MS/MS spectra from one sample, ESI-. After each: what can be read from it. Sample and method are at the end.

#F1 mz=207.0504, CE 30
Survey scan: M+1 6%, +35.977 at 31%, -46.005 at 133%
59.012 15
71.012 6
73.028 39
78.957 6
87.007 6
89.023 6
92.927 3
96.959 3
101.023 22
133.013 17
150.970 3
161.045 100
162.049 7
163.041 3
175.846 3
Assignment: Ion formula probably C7H11O7-. (p = 0.90). Elutes at 86 s.
Peak formulas, by exact mass: 59.012 C2H3O2- (C5H8O5 lost); 73.028 C3H5O2- (C4H6O5 lost); 87.007 C3H3O3- (C4H8O4 lost); 89.023 C3H5O3- (C4H6O4 lost); 101.023 C4H5O3- (C3H6O4 lost); 133.013 C4H5O5- (C3H6O2 lost); 161.045 C6H9O5- (CH2O2 lost)

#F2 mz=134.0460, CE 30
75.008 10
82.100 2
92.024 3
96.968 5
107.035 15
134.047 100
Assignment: Precursor loses HCN to 107.035. Formula: undetermined. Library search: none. Elutes at 96 s.

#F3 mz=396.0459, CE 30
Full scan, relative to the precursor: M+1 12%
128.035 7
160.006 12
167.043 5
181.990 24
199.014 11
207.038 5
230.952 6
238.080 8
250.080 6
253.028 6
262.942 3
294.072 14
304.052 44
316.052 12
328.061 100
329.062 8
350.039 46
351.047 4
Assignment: Precursor loses CH2O2 to 350.039. Formula: undetermined. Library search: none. Elutes at 97 s.

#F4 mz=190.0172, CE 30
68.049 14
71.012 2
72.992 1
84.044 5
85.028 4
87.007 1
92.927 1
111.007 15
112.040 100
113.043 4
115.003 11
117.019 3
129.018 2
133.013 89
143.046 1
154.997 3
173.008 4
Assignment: Formula: undetermined. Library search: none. Elutes at 89 s.

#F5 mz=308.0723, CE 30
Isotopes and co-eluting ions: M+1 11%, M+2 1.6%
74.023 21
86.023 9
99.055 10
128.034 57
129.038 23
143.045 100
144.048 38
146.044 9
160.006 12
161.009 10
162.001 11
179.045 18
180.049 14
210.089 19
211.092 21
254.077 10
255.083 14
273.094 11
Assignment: Formula: undetermined. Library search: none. Elutes at 98 s.

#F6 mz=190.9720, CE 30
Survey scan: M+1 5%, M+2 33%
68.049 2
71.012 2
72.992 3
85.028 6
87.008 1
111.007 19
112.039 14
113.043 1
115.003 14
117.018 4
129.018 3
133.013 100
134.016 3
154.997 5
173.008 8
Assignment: Ion formula probably C3H5NaO6P-. This ion alone may not settle the call. Much of the strong signal is not assigned to this ion. Elutes at 87 s.

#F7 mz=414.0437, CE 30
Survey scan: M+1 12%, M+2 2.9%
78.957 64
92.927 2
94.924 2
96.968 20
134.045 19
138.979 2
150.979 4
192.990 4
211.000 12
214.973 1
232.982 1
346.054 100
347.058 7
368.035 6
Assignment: Likely adenosine 5'-monophosphate, Nc1ncnc2c1ncn2C1OC(COP(=O)(O)O)C(O)C1O (C10H14N5O7P, [M-H+HCOONa]-). Class: Purine nucleotides. This ion alone may not settle the call. (p = 0.80). Elutes at 93 s.
Peak formulas, by exact mass: 78.957 O3P- metaphosphate; 96.968 H2O4P- dihydrogen phosphate; 346.054 C10H13N5O7P- (CHNaO2 lost); 368.035 C10H12N5NaO7P- (CH2O2 lost)

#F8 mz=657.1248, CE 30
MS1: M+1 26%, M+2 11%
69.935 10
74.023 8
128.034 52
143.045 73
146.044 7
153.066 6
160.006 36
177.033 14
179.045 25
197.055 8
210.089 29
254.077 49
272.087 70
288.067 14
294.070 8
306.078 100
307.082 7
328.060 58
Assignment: Possibly a dimer of the ion at 328.060. Formula: undetermined. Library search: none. Elutes at 98 s.

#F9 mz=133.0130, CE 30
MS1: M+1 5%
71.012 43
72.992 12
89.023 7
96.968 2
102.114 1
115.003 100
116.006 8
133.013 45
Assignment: Precursor loses H2O to 115.003, C2H4O2 to 72.992. Formula: undetermined. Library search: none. Elutes at 85 s.

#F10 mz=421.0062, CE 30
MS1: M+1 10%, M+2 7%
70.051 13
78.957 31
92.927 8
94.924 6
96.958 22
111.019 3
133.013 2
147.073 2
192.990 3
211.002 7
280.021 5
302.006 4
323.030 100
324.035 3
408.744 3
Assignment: Ion formula probably C9H15N2O13P2-. This ion alone may not settle the call. Elutes at 89 s.

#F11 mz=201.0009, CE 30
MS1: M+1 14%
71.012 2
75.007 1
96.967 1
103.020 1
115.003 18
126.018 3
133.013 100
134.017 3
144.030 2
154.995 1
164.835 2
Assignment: C5H6NaO7-; most likely C4H6O5 as [M-H+HCOONa]-. No structure assigned. This ion alone may not settle the call. (p = 0.73). Elutes at 87 s.
Peak formulas, by exact mass: 115.003 C4H3O4- (CH3NaO3 lost); 133.013 C4H5O5- (CHNaO2 lost)

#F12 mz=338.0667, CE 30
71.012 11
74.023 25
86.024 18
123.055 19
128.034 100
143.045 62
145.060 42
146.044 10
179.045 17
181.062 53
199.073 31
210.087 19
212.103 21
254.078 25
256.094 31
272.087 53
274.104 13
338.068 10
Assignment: Likely NC(CCC(=O)NC(CS(=O)O)C(=O)NCC(=O)O)C(=O)O or a close isomer (C10H17N3O8S, [M-H]-). Class: Carboxylic acids and derivatives. (p = 0.70). Elutes at 97 s.
Peak formulas, by exact mass: 74.023 C2H4NO2-; 86.024 C3H4NO2-; 123.055 C6H7N2O-; 128.034 C5H6NO3-; 143.045 C5H7N2O3- (C5H9NO5S lost); 145.060 C5H9N2O3- (C5H7NO5S lost); 146.044 C5H8NO4- (C5H8N2O4S lost); 179.045 C8H7N2O3- (C2H9NO5S lost); 210.087 C9H12N3O3- (CH4O5S lost); 212.103 C9H14N3O3- (CH2O5S lost); 254.078 C10H12N3O5- (H4O3S lost); 272.087 C10H14N3O6- (H2O2S lost); 338.068 precursor
Ranked candidates for C10H17N3O8S [M-H]-: NC(CCC(=O)NC(CS(=O)O)C(=O)NCC(=O)O)C(=O)O: 0.70; other: 0.30

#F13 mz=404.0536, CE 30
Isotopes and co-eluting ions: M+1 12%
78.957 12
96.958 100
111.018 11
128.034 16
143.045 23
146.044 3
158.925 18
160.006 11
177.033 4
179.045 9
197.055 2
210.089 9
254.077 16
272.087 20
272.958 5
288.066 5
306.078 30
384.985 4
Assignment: Formula: undetermined. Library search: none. Elutes at 98 s.

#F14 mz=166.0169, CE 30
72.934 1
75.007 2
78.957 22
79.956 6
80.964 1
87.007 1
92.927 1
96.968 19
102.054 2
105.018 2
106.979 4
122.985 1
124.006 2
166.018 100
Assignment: Likely inorganic or metal-containing ion. (p = 0.80). Elutes at 85 s.

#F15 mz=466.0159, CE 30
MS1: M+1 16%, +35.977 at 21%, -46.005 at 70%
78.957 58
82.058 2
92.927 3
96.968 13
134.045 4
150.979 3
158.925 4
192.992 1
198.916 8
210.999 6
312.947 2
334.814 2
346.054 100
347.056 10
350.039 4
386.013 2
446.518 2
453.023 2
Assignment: Ion formula probably C10H15N5NaO11P2-. This ion alone may not settle the call. Elutes at 96 s.

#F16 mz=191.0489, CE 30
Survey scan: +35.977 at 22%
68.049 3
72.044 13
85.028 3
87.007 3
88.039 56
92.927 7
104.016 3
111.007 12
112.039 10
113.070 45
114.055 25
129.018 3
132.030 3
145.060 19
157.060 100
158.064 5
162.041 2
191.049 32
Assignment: Precursor loses H2S to 157.060. Formula candidates: C6H11N2O3S-, score 0.78. The first would be C6H12N2O3S as [M-H]-. Under C6H11N2O3S-: fragments: 157.060 C6H9N2O3-, 145.060 C5H9N2O3-, 114.055 C5H8NO2-, 113.070 C5H9N2O-, 112.039 C5H6NO2-, 111.007 C5H3O3-, 88.039 C3H6NO2-, 72.044 C3H6NO-. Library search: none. Elutes at 84 s.

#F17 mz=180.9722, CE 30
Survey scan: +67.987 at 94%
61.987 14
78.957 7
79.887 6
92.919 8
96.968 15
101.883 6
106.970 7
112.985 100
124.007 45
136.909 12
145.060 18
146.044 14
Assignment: Likely inorganic or metal-containing ion. (p = 0.80). Elutes at 91 s.

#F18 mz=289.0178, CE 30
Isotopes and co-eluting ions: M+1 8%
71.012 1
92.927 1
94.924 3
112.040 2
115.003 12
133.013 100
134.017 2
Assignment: Ion formula probably C10H9O10-. (p = 0.56). Elutes at 86 s.
Peak formulas, by exact mass: 115.003 C4H3O4- (C6H6O6 lost); 133.013 C4H5O5- (C6H4O5 lost)
Ranked candidates for C10H10O10 [M-H]-: O=CCC1(O)CC(=O)OC(C(=O)O)CC(=O)OOC1=O: 0.10; 1,4,7,10,13-pentaoxacyclopentadecane-2,5,8,11,14-pentone, O=C1COC(=O)COC(=O)COC(=O)COC(=O)CO1: 0.04; other: 0.86

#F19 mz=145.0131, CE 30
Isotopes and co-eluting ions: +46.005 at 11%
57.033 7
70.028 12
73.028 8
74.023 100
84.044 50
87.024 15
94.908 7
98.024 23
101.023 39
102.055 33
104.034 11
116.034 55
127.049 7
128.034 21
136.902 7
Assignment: Precursor loses CO2 to 101.023. Formula: undetermined. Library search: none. Elutes at 91 s.

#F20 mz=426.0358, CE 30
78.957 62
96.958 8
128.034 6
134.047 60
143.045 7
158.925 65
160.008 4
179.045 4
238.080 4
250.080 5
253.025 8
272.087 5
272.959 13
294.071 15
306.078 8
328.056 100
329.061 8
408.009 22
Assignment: Precursor loses H3PO4 to 328.056. Formula: undetermined. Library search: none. Elutes at 98 s.

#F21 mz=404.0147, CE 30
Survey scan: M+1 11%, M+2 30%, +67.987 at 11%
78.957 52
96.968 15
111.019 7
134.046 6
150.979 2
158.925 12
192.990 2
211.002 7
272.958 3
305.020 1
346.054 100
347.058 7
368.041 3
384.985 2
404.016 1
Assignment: Ion formula probably C10H13ClN5NaO7P-. This ion alone may not settle the call. (p = 0.82). Elutes at 94 s.
Peak formulas, by exact mass: 111.019 C4H3N2O2-; 134.046 C5H4N5-; 158.925 CHClO5P-; 346.054 C10H13N5O7P- (ClNa lost); 404.016 precursor

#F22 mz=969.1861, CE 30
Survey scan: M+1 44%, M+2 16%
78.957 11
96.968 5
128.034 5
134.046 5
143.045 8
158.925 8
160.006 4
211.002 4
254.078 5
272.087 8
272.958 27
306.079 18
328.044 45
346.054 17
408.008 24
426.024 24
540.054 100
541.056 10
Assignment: Formula: undetermined. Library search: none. Elutes at 99 s.

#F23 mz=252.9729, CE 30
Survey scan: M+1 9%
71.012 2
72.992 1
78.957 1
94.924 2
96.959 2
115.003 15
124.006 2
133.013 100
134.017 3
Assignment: C4H7NaO9P-; most likely C4H9O9P as [M+Na-2H]-. No structure assigned. This ion alone may not settle the call. (p = 0.80). Elutes at 86 s.
Peak formulas, by exact mass: 115.003 C4H3O4- (H4NaO5P lost); 133.013 C4H5O5- (H2NaO4P lost)

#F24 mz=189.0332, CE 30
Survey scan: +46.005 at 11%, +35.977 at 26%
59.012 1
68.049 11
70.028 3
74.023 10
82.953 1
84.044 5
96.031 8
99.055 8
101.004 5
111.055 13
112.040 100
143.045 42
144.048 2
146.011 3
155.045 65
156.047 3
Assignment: C6H9N2O3S-; most likely C6H10N2O3S as [M-H]-. No structure assigned. A better scan would help confirm this. (p = 0.89). Elutes at 92 s.
Peak formulas, by exact mass: 74.023 C2H4NO2- (C4H5NOS lost); 84.044 C4H6NO- (C2H3NO2S lost); 99.055 C4H7N2O- (C2H2O2S lost); 111.055 C5H7N2O- (CH2O2S lost); 112.040 C5H6NO2- (CH3NOS lost); 143.045 C5H7N2O3- (CH2S lost); 155.045 C6H7N2O3- (H2S lost)
Ranked candidates for C6H10N2O3S [M-H]-: 2-[[(4R)-1,3-thiazolidine-4-carbonyl]amino]acetic acid, O=C(O)CNC(=O)C1CSCN1 (in silico): 0.18; other: 0.82

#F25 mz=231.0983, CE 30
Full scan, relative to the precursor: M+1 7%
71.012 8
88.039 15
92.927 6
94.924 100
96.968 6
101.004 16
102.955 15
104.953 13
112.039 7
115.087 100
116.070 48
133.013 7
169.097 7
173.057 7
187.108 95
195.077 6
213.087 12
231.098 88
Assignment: [M-H]- of C9H16N2O5; a weak lead is H-val-asp-oh, CC(C)C(N)C(=O)NC(CC(=O)O)C(=O)O or something close to it. Class: Carboxylic acids and derivatives. (p = 0.64). Elutes at 91 s.
Peak formulas, by exact mass: 88.039 C3H6NO2- (C6H9NO3 lost); 112.039 C5H6NO2- (C4H9NO3 lost); 115.087 C5H11N2O- (C4H4O4 lost); 116.070 C5H10NO2- (C4H5NO3 lost); 133.013 C4H5O5- (C5H10N2 lost); 169.097 C8H13N2O2- (CH2O3 lost); 187.108 C8H15N2O3- (CO2 lost); 195.077 C9H11N2O3- (2 H2O lost); 213.087 C9H13N2O4- (H2O lost); 231.098 precursor
Ranked candidates for C9H16N2O5 [M-H]-: H-val-asp-oh, CC(C)C(N)C(=O)NC(CC(=O)O)C(=O)O: 0.64; other: 0.36

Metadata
Source: Homo sapiens
MS platform: Agilent 6545 QTOF
Study design: Metabolomic profiling of triple-negative breast cancer MDA-MB-231 cells with or without knockdown of the histone demethylase KDM2B. Control (empty vector) and shKDM2B cells were compared, with four biological replicates each, in positive and negative ionization modes.
Preparation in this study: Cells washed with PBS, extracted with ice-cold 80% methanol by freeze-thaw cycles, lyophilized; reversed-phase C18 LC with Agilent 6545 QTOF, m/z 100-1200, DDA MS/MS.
Sample: material: breast cancer cells; extract: 80% methanol; strain: MDA-MB-231; genotype: KDM2B knockdown (shKDM2B)
Project: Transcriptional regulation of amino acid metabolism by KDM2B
